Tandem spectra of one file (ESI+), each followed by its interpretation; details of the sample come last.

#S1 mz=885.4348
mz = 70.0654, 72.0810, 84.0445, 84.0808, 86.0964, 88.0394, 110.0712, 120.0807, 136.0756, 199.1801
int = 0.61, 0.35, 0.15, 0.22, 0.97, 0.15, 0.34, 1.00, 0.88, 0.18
Fragments with one fitting formula: 136.0756 C8H10NO+, 120.0807 C8H10N+, 110.0712 C5H8N3+, 88.0394 C3H6NO2+, 86.0964 C5H12N+, 84.0808 C5H10N+, 84.0445 C4H6NO+, 72.0810 C4H10N+, 70.0654 C4H8N+. RT 4.5 min.

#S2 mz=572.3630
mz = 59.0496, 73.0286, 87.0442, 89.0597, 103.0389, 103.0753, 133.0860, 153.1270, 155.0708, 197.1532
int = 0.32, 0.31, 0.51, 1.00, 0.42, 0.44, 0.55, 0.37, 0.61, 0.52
annotation = C3H7O+, C3H5O2+, C4H7O2+, C4H9O2+, C4H7O3+, C5H11O2+, C6H13O3+, C10H17O+, C8H11O3+, C12H21O2+
Ion formula probably C26H54NO12+. (p = 0.59). RT 4.5 min.

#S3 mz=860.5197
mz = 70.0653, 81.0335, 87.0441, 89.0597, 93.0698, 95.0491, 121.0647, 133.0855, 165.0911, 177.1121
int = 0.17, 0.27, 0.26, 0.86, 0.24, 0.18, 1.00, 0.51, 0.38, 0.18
Fragments with one fitting formula: 121.0647 C8H9O+, 95.0491 C6H7O+, 93.0698 C7H9+, 89.0597 C4H9O2+, 87.0441 C4H7O2+, 81.0335 C5H5O+, 70.0653 C4H8N+. RT 4.5 min.

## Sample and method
Organism: Homo sapiens
Acquired on: Q Exactive
Preparation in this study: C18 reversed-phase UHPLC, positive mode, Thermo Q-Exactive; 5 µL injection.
Sample metadata: time: 12:00; method: C18 reversed-phase, positive mode, Q Exactive
Data set: SEED - - part 1 Jan 2018
